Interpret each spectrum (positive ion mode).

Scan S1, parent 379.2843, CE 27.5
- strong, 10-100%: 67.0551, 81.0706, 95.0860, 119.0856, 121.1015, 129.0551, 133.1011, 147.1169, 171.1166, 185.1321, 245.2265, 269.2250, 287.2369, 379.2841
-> A weak lead: MG 20:4, C23H38O4, [M+H]+. (p = 0.60).
Peaks: m/z 67.0551 C5H7+; m/z 81.0706 C6H9+; m/z 95.0860 C7H11+; m/z 119.0856 C9H11+; m/z 121.1015 C9H13+; m/z 129.0551 C6H9O3+; m/z 133.1011 C10H13+; m/z 147.1169 C11H15+; m/z 171.1166 C13H15+; m/z 185.1321 C14H17+; m/z 245.2265 C18H29+; m/z 287.2369 C20H31O+; m/z 379.2841 precursor

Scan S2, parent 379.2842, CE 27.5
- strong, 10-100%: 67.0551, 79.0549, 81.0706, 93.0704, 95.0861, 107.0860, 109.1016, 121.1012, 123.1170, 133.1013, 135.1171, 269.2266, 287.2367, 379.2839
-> Tentative composition C23H39O4+.
Peaks: m/z 67.0551 C5H7+; m/z 79.0549 C6H7+; m/z 81.0706 C6H9+; m/z 93.0704 C7H9+; m/z 95.0861 C7H11+; m/z 107.0860 C8H11+; m/z 109.1016 C8H13+; m/z 121.1012 C9H13+; m/z 123.1170 C9H15+; m/z 133.1013 C10H13+; m/z 135.1171 C10H15+; m/z 269.2266 C20H29+; m/z 287.2367 C20H31O+; m/z 379.2839 precursor

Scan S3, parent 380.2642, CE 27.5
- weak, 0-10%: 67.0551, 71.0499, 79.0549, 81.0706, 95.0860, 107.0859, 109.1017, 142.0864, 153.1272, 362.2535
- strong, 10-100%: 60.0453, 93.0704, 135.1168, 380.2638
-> Tentative composition C18H38NO7+. The call may need more than this one scan. (p = 0.58).
Peaks: m/z 67.0551 C5H7+; m/z 71.0499 C4H7O+; m/z 79.0549 C6H7+; m/z 81.0706 C6H9+; m/z 93.0704 C7H9+; m/z 95.0860 C7H11+; m/z 107.0859 C8H11+; m/z 109.1017 C8H13+; m/z 135.1168 C10H15+; m/z 153.1272 C10H17O+; m/z 362.2535 C18H36NO6+; m/z 380.2638 precursor

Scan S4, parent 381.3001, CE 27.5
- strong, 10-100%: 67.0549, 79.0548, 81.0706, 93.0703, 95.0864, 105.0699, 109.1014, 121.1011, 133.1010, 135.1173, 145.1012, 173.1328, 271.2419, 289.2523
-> C23H41O4+; most likely C23H40O4 as [M+H]+. No structure assigned. Likely class: Glycerolipids. (p = 0.94).
Peaks: m/z 67.0549 C5H7+; m/z 79.0548 C6H7+; m/z 81.0706 C6H9+; m/z 93.0703 C7H9+; m/z 95.0864 C7H11+; m/z 105.0699 C8H9+; m/z 109.1014 C8H13+; m/z 121.1011 C9H13+; m/z 133.1010 C10H13+; m/z 135.1173 C10H15+; m/z 145.1012 C11H13+; m/z 173.1328 C13H17+; m/z 271.2419 C20H31+; m/z 289.2523 C20H33O+

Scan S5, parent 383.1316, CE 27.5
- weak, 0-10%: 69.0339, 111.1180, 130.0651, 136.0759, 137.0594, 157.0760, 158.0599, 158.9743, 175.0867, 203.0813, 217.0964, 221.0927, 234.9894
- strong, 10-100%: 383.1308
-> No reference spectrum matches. No confident formula. By mass alone: 158.0599 C10H8NO+, 157.0760 C10H9N2+, 136.0759 C8H10NO+, 130.0651 C9H8N+, 69.0339 C4H5O+. Possible markers: 130.0651 (indole methylene).

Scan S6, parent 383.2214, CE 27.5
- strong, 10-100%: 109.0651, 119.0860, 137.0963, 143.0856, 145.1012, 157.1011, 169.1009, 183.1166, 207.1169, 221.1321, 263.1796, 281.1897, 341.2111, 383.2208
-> C24H31O4+; most likely C24H34O6 as [M+H-2H2O]+. No structure assigned. (p = 0.85).
Peaks: m/z 109.0651 C7H9O+; m/z 119.0860 C9H11+; m/z 137.0963 C9H13O+; m/z 143.0856 C11H11+; m/z 145.1012 C11H13+; m/z 157.1011 C12H13+; m/z 169.1009 C13H13+; m/z 183.1166 C14H15+; m/z 207.1169 C16H15+; m/z 221.1321 C17H17+; m/z 263.1796 C20H23+; m/z 281.1897 C20H25O+; m/z 341.2111 C22H29O3+; m/z 383.2208 precursor

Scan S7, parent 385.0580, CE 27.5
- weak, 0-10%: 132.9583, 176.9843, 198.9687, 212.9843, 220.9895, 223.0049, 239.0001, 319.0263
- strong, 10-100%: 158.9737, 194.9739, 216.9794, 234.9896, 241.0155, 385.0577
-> Likely iron adduct ion: FeC15H21O8+. (p = 0.78).

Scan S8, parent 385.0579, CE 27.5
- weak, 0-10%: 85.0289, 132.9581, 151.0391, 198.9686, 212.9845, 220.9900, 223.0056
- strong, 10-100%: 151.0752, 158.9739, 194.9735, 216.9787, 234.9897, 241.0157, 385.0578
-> Likely iron adduct ion: FeC15H21O8+. (p = 0.78).

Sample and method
Source given for the study: Taxus wallichiana var. chinensis
Mass spectrometer: Q Exactive
Project: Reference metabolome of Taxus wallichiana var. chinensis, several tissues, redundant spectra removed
